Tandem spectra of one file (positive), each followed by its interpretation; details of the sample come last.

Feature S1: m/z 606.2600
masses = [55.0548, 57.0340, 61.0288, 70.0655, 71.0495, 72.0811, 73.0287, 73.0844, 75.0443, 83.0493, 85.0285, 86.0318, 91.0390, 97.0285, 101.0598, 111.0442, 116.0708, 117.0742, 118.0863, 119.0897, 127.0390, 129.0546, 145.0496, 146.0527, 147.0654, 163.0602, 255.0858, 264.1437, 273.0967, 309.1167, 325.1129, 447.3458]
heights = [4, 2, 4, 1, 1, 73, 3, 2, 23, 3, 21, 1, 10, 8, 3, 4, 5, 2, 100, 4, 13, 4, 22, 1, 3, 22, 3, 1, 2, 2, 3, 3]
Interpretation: Ion formula probably C23H44NO17+. RT = 0.3 min.
Peak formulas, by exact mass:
163.0602: C6H11O5+
145.0496: C6H9O4+
127.0390: C6H7O3+
118.0863: C5H12NO2+
116.0708: C5H10NO2+
111.0442: C6H7O2+
97.0285: C5H5O2+
91.0390: C3H7O3+
85.0285: C4H5O2+
75.0443: C3H7O2+
72.0811: C4H10N+

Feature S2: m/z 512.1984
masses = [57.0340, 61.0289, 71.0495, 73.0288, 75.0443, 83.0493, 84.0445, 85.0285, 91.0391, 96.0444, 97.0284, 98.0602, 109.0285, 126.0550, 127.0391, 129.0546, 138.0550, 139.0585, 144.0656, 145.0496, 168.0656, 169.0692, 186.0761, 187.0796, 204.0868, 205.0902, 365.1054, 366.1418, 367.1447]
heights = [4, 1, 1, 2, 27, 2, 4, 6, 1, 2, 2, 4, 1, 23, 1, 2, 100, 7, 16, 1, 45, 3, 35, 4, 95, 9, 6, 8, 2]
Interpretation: [M+H-H2O]+ of C20H35NO15; a weak lead is globo-H, CC(=O)NC1C(O)OC(CO)C(O)C1OC1OC(CO)C(O)C(O)C1OC1OC(C)C(O)C(O)C1O or something close to it. Class: Organooxygen compounds. RT = 0.3 min.
Candidates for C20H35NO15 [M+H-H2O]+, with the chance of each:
globo-H, CC(=O)NC1C(O)OC(CO)C(O)C1OC1OC(CO)C(O)C(O)C1OC1OC(C)C(O)C(O)C1O, p=0.26
Glycan Le-X Trisaccharide, CC(=O)NC1C(O)OC(CO)C(OC2OC(CO)C(O)C(O)C2O)C1OC1OC(C)C(O)C(O)C1O, p=0.08
Glycan Le-A Trisaccharide, CC(=O)NC1C(O)OC(CO)C(OC2OC(C)C(O)C(O)C2O)C1OC1OC(CO)C(O)C(O)C1O, p=0.06
other, p=0.60
Peak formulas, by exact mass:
366.1418: C14H24NO10+
204.0868: C8H14NO5+
186.0761: C8H12NO4+
168.0656: C8H10NO3+
144.0656: C6H10NO3+
138.0550: C7H8NO2+
126.0550: C6H8NO2+
85.0285: C4H5O2+
75.0443: C3H7O2+

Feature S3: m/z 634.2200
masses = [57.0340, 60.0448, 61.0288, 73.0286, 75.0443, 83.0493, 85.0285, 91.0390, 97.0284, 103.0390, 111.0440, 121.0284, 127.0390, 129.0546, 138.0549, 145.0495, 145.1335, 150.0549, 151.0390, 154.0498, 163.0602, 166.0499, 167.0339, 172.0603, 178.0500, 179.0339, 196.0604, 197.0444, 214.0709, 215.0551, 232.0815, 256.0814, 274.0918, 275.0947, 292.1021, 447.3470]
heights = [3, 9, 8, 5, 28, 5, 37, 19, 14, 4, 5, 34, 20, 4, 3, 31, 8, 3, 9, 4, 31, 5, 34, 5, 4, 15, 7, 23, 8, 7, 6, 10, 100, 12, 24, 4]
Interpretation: Ion C23H40NO19+, likely [M+H]+ of C23H39NO19; structure open. RT = 0.3 min.
Candidates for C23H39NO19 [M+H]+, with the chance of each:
Glycan 3'-Sialyllactose, CC(=O)NC1C(O)CC(OC2C(O)C(CO)OC(OC3C(CO)OC(O)C(O)C3O)C2O)(C(=O)O)OC1C(O)C(O)CO, p=0.30
Glycan 6'-Sialyllactose, CC(=O)NC1C(O)CC(OCC2OC(OC3C(CO)OC(O)C(O)C3O)C(O)C(O)C2O)(C(=O)O)OC1C(O)C(O)CO, p=0.15
3'-Sialyllactose, CC(=O)NC1C(O)CC(OC2C(O)C(CO)OC(OC(C(O)CO)C(O)C(O)C=O)C2O)(C(=O)O)OC1C(O)C(O)CO, p=0.09
CC(=O)NC1C(O)CC(OCC2OC(OC(C(O)CO)C(O)C(O)C=O)C(O)C(O)C2O)(C(=O)O)OC1C(O)C(O)CO, p=0.06
CC(=O)NC1C(O)CC(OC2C(O)C(CO)OC(OC3C(O)C(O)OC(CO)C3O)C2O)(C(=O)O)OC1C(O)C(O)CO, p=0.04
other, p=0.36
Peak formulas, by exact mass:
292.1021: C11H18NO8+
274.0918: C11H16NO7+
256.0814: C11H14NO6+
232.0815: C9H14NO6+
215.0551: C9H11O6+
214.0709: C9H12NO5+
197.0444: C9H9O5+
196.0604: C9H10NO4+
179.0339: C9H7O4+
172.0603: C7H10NO4+
167.0339: C8H7O4+
166.0499: C8H8NO3+
163.0602: C6H11O5+
151.0390: C8H7O3+
145.0495: C6H9O4+
129.0546: C6H9O3+
127.0390: C6H7O3+
121.0284: C7H5O2+
111.0440: C6H7O2+
103.0390: C4H7O3+
97.0284: C5H5O2+
91.0390: C3H7O3+
85.0285: C4H5O2+
83.0493: C5H7O+
75.0443: C3H7O2+
73.0286: C3H5O2+
61.0288: C2H5O2+
60.0448: C2H6NO+

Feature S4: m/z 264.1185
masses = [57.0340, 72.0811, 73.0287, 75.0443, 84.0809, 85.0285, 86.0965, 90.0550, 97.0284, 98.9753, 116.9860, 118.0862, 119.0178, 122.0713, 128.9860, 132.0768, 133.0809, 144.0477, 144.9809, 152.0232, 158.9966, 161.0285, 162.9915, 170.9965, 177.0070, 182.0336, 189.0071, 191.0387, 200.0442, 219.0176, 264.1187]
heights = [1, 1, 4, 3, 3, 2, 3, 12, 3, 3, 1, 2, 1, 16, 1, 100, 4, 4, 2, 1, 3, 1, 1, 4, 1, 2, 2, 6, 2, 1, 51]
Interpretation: Ion C9H18N3O6+, likely [M+H]+ of C9H17N3O6; structure open. Class: Carboxylic acids and derivatives. RT = 0.3 min.
Candidates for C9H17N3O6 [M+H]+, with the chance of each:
Creatine riboside, CN(CC(=O)O)C(N)=NC1OC(CO)C(O)C1O, p=0.50
CN(CC(=O)OC1OCC(O)C(O)C1O)C(=N)N (in silico), p=0.03
other, p=0.47
Peak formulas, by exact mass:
264.1187: C9H18N3O6+ (precursor)
132.0768: C4H10N3O2+
122.0713: C6H8N3+
90.0550: C3H8NO2+

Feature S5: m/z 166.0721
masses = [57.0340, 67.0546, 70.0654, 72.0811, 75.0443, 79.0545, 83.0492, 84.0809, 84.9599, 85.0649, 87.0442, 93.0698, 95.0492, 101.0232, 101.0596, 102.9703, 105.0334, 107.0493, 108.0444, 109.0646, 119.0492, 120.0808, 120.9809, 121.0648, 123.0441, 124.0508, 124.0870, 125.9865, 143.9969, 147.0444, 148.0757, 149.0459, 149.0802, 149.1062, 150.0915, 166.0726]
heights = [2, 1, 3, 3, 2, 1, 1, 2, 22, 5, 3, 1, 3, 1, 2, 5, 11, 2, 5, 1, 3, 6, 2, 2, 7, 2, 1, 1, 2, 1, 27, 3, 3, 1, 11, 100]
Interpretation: Composition C6H8N5O+; not identified further. This scan alone may not settle the call. RT = 0.4 min

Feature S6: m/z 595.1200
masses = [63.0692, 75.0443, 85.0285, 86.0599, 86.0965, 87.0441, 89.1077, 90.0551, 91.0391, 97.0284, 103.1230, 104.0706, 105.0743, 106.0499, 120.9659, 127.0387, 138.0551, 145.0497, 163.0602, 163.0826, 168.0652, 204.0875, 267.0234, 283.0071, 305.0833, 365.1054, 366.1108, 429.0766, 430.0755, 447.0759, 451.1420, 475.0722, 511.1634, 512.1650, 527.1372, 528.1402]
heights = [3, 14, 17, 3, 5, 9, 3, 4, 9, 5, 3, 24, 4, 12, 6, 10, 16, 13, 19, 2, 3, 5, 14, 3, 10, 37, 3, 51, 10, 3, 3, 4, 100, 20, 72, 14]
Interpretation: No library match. Formula: undetermined. Fragments with one fitting formula: 106.0499 C3H8NO3+, 104.0706 C4H10NO2+, 91.0391 C3H7O3+, 87.0441 C4H7O2+, 86.0965 C5H12N+, 85.0285 C4H5O2+, 75.0443 C3H7O2+. RT = 0.3 min

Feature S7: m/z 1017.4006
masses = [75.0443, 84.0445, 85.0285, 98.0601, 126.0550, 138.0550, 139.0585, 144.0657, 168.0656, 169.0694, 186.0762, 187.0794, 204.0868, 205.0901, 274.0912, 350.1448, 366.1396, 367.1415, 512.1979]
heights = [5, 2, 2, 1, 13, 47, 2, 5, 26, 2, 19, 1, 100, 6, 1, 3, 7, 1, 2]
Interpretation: Ion formula probably C38H69N2O29+. This ion alone may not settle the call. RT = 0.3 min.
Peak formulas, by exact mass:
366.1396: C14H24NO10+
204.0868: C8H14NO5+
186.0762: C8H12NO4+
168.0656: C8H10NO3+
144.0657: C6H10NO3+
138.0550: C7H8NO2+
126.0550: C6H8NO2+
75.0443: C3H7O2+

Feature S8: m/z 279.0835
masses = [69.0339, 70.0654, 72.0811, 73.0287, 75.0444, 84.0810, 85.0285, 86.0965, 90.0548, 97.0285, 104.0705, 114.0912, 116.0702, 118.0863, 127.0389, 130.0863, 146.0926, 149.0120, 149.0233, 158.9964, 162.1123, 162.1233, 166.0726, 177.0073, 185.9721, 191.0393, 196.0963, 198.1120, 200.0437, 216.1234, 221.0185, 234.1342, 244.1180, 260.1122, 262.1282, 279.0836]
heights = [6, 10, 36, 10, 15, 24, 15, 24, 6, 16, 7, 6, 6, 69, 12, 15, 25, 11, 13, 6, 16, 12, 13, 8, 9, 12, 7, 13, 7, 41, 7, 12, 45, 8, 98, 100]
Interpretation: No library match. Formula: undetermined. Fragments with one fitting formula: 162.1233 C6H16N3O2+, 118.0863 C5H12NO2+, 116.0702 C5H10NO2+, 104.0705 C4H10NO2+, 90.0548 C3H8NO2+, 86.0965 C5H12N+, 85.0285 C4H5O2+, 84.0810 C5H10N+, 75.0444 C3H7O2+, 73.0287 C3H5O2+, 72.0811 C4H10N+, 70.0654 C4H8N+, 69.0339 C4H5O+. Possible markers: 86.0965 (leucine or isoleucine immonium), 84.0810 (lysine or pipecolate immonium). RT = 0.3 min

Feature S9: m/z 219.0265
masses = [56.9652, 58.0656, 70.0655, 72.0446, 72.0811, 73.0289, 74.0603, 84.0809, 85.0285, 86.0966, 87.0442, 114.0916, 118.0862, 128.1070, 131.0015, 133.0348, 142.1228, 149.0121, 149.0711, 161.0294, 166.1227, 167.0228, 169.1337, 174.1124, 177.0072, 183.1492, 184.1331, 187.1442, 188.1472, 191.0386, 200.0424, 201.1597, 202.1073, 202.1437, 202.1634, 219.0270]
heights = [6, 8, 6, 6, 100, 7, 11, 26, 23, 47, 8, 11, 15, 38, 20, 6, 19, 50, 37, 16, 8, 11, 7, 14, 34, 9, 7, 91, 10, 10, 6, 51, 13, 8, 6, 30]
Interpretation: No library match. Formula: undetermined. Fragments with one fitting formula: 85.0285 C4H5O2+, 74.0603 C3H8NO+, 73.0289 C3H5O2+, 72.0446 C3H6NO+, 70.0655 C4H8N+, 58.0656 C3H8N+. RT = 0.3 min

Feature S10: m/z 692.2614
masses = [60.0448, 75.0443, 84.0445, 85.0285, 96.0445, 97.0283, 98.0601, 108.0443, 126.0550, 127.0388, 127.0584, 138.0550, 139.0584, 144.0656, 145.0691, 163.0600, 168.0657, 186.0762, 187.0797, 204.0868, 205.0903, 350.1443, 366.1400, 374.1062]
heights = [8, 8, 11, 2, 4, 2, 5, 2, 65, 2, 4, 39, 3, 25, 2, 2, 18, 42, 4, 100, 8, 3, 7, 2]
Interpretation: [M+H]+ of C26H45NO20; a weak lead is alpha-Galp-(1->4)-[alpha-Fucp-(1->2)]-Galp-(1->4)-GlcpNAc, CC(=O)NC1C(O)OC(CO)C(OC2OC(CO)C(OC3OC(CO)C(O)C(O)C3O)C(O)C2OC2OC(C)C(O)C(O)C2O)C1O or something close to it. Class: Organooxygen compounds. RT = 0.4 min.
Peak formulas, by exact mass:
366.1400: C14H24NO10+
204.0868: C8H14NO5+
186.0762: C8H12NO4+
168.0657: C8H10NO3+
144.0656: C6H10NO3+
138.0550: C7H8NO2+
126.0550: C6H8NO2+
98.0601: C5H8NO+
84.0445: C4H6NO+
75.0443: C3H7O2+
60.0448: C2H6NO+

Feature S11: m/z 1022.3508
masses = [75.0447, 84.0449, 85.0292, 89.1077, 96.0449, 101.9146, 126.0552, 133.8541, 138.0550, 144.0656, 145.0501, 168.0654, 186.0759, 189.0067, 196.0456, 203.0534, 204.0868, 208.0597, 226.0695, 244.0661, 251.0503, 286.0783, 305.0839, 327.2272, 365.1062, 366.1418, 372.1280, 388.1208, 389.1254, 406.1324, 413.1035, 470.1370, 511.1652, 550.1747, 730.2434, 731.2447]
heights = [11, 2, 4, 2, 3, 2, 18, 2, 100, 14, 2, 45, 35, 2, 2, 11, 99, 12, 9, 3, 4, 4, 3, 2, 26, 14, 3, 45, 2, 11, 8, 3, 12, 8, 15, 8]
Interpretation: Ion formula probably C38H65NNaO29+. This ion alone may not settle the call. RT = 0.3 min.
Peak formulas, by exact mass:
730.2434: C28H44NO21+
366.1418: C14H24NO10+
286.0783: C8H16NO10+
226.0695: C8H13NNaO5+
208.0597: C10H10NO4+
204.0868: C8H14NO5+
203.0534: C6H12NaO6+
186.0759: C8H12NO4+
168.0654: C8H10NO3+
144.0656: C6H10NO3+
138.0550: C7H8NO2+
126.0552: C6H8NO2+
75.0447: C3H7O2+

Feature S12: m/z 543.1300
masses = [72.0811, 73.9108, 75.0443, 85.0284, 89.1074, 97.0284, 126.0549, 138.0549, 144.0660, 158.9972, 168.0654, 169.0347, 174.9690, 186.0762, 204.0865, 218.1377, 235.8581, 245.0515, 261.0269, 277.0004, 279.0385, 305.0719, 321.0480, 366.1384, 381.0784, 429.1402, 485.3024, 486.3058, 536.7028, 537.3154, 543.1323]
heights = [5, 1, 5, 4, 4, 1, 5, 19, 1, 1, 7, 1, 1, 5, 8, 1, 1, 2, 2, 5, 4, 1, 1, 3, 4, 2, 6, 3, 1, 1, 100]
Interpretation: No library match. Tentative formulas, best first: C18H27N2O17+ (score 0.09, explains 86%). Mass differences fit C6H10O5 to 381.0784. Fragments with one fitting formula: 144.0660 C6H10NO3+, 89.1074 C4H13N2+, 85.0284 C4H5O2+, 75.0443 C3H7O2+, 72.0811 C4H10N+. RT = 0.3 min

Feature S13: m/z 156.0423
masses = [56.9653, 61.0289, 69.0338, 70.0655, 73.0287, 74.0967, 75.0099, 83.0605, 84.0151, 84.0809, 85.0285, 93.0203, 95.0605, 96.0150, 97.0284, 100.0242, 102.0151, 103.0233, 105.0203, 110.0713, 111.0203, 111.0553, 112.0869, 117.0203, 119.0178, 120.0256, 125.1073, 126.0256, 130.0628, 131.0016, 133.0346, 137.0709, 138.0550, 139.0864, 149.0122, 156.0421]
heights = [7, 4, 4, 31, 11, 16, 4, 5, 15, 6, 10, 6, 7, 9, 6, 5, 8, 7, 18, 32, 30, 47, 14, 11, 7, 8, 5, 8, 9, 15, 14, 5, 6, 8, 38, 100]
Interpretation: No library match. Formula: undetermined. Mass differences fit CH3NO to 111.0203. Fragments with one fitting formula: 85.0285 C4H5O2+, 73.0287 C3H5O2+, 61.0289 C2H5O2+. RT = 0.3 min

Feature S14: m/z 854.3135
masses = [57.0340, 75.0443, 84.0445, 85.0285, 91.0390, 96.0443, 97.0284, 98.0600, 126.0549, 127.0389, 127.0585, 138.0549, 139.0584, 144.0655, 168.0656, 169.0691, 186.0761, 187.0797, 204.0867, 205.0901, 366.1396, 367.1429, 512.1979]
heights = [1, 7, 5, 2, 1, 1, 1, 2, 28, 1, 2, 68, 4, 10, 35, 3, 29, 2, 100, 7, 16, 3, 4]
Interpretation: Ion C32H56NO25+, likely [M+H]+ of C32H55NO25; structure open. Class: Organooxygen compounds. RT = 0.3 min.
Candidates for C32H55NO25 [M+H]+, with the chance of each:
CC(=O)NC1C(OC2C(O)C(CO)OC(OC3C(CO)OC(O)C(O)C3O)C2O)OC(CO)C(OC2OC(C)C(O)C(O)C2O)C1OC1OC(CO)C(O)C(O)C1O, p=0.05
Glycan LNFP III, CC(=O)NC1C(OC2C(O)C(CO)OC(OC3C(CO)OC(O)C(O)C3O)C2O)OC(CO)C(OC2OC(CO)C(O)C(O)C2O)C1OC1OC(C)C(O)C(O)C1O, p=0.05
CC(=O)NC1C(OC2C(CO)OC(OC3C(CO)OC(O)C(O)C3O)C(O)C2O)OC(CO)C(OC2OC(CO)C(O)C(O)C2O)C1OC1OC(C)C(O)C(O)C1O, p=0.04
Lacto-N-fucopentaose-2, CC(=O)NC1C(OC2C(O)C(CO)OC(OC(C(O)CO)C(O)C(O)C=O)C2O)OC(CO)C(OC2OC(C)C(O)C(O)C2O)C1OC1OC(CO)C(O)C(O)C1O, p=0.04
other, p=0.82
Peak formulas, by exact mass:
366.1396: C14H24NO10+
204.0867: C8H14NO5+
186.0761: C8H12NO4+
168.0656: C8H10NO3+
144.0655: C6H10NO3+
138.0549: C7H8NO2+
126.0549: C6H8NO2+
84.0445: C4H6NO+
75.0443: C3H7O2+

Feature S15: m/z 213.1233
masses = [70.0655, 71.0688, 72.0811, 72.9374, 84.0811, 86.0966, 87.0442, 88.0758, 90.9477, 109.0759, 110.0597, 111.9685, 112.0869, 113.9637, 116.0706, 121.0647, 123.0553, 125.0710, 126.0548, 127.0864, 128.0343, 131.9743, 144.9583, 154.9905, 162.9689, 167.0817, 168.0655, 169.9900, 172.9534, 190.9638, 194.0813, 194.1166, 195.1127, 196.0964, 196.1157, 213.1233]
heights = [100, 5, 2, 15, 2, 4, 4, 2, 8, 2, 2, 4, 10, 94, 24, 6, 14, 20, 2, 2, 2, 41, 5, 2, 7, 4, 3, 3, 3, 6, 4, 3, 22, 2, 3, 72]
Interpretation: [M+H]+ of C10H16N2O3; a weak lead is Pro-Pro, O=C(O)C1CCCN1C(=O)C1CCCN1 or something close to it. Class: Carboxylic acids and derivatives. RT = 0.4 min.
Candidates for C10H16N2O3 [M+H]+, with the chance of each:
Pro-Pro, O=C(O)C1CCCN1C(=O)C1CCCN1, p=0.61
other, p=0.39
Peak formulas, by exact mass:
213.1233: C10H17N2O3+ (precursor)
195.1127: C10H15N2O2+ loss of H2O
125.0710: C6H9N2O+ loss of C4H8O2
123.0553: C6H7N2O+ loss of C4H10O2
121.0647: C8H9O+ loss of C2H8N2O2
116.0706: C5H10NO2+ loss of C5H7NO
87.0442: C4H7O2+
86.0966: C5H12N+
70.0655: C4H8N+

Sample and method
Species: Homo sapiens
MS platform: Q Exactive
Material: feces
Extract: ethanol-water (9:1)
Method: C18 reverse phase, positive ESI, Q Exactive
Time: day 6
Tags: SEED, untargeted metabolomics, fecal
